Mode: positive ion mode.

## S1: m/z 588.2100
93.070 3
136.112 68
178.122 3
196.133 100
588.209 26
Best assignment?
Low-mass fragments fit 136.112 C9H14N+. Elutes at 466 s.

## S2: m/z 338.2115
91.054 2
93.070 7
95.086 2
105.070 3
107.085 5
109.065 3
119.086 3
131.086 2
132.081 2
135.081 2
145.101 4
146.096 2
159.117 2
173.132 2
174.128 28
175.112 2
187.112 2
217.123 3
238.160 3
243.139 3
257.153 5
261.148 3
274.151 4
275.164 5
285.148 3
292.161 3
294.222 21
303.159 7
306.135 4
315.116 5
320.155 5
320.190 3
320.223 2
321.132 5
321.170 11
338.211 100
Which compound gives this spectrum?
Low-mass fragments fit 174.128 C12H16N+, 173.132 C13H17+, 146.096 C10H12N+, 135.081 C9H11O+, 132.081 C9H10N+, 131.086 C10H11+, 119.086 C9H11+, 109.065 C7H9O+, 107.085 C8H11+, 105.070 C8H9+, 95.086 C7H11+, 93.070 C7H9+, 91.054 C7H7+. Elutes at 425 s.

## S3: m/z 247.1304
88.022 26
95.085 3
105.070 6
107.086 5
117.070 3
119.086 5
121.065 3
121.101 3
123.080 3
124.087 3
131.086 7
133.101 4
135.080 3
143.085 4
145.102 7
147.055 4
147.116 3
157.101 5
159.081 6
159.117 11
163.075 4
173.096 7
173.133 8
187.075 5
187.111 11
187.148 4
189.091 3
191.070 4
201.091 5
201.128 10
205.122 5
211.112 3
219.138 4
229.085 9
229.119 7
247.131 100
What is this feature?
Low-mass fragments fit 147.116 C11H15+, 124.087 C6H10N3+, 121.101 C9H13+, 119.086 C9H11+, 107.086 C8H11+, 105.070 C8H9+, 95.085 C7H11+. Elutes at 375 s.

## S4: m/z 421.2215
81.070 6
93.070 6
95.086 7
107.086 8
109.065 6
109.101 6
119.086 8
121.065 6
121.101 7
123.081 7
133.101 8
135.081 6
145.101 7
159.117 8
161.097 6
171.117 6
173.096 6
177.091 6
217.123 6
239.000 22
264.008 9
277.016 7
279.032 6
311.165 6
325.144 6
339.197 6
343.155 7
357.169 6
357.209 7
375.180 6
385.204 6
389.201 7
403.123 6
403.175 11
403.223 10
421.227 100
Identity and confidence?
Low-mass fragments fit 171.117 C13H15+, 135.081 C9H11O+, 121.101 C9H13+, 121.065 C8H9O+, 119.086 C9H11+, 109.101 C8H13+, 107.086 C8H11+, 95.086 C7H11+, 93.070 C7H9+, 81.070 C6H9+. Elutes at 441 s.

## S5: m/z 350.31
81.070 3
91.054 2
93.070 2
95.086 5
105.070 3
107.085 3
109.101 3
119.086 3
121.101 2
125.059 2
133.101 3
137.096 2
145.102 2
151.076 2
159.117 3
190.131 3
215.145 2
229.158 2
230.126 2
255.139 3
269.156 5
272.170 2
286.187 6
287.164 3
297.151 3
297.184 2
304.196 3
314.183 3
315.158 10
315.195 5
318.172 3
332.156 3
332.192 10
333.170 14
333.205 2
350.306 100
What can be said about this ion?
Low-mass fragments fit 121.101 C9H13+, 119.086 C9H11+, 109.101 C8H13+, 107.085 C8H11+, 105.070 C8H9+, 95.086 C7H11+, 93.070 C7H9+, 91.054 C7H7+, 81.070 C6H9+. Commonly read as 91.054 (benzyl or tropylium), though other structures fit. Elutes at 474 s.

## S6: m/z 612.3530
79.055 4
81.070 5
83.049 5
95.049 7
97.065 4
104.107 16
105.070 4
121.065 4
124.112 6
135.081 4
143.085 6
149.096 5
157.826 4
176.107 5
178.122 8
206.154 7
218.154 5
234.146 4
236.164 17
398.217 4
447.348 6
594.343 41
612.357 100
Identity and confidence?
Low-mass fragments fit 143.085 C11H11+, 135.081 C9H11O+, 124.112 C8H14N+, 105.070 C8H9+, 104.107 C5H14NO+, 97.065 C6H9O+, 81.070 C6H9+, 79.055 C6H7+. Commonly read as 104.107 (choline), though other structures fit. Elutes at 429 s.

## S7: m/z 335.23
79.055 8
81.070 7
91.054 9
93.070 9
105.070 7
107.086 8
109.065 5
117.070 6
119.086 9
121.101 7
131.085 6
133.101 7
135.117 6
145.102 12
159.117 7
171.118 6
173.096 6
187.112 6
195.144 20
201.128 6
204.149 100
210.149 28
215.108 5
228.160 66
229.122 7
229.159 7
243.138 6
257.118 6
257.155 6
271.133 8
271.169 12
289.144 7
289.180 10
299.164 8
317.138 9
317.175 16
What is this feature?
Low-mass fragments fit 135.117 C10H15+, 131.085 C10H11+, 121.101 C9H13+, 119.086 C9H11+, 117.070 C9H9+, 107.086 C8H11+, 105.070 C8H9+, 93.070 C7H9+, 91.054 C7H7+, 81.070 C6H9+, 79.055 C6H7+. Elutes at 432 s.

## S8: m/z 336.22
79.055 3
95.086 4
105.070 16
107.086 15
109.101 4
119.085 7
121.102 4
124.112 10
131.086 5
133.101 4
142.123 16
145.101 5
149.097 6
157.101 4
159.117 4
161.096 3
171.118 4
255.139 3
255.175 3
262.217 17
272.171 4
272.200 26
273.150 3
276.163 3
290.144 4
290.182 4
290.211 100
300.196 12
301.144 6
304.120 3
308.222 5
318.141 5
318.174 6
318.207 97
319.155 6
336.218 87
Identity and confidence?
Likely calcium adduct ion: CaC18H34NO2+. Estimated probability 0.54. Elutes at 405 s.

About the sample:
Source given for the study: environmental samples
MS platform: Q Exactive
Study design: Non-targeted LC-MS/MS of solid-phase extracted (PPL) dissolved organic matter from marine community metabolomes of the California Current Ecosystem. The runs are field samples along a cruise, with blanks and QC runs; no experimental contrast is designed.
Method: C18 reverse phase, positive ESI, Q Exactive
Latitude and longitude as deposited: 34.85 N, 121.49 W
Extract: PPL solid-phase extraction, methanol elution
Material: seawater dissolved organic matter
Title: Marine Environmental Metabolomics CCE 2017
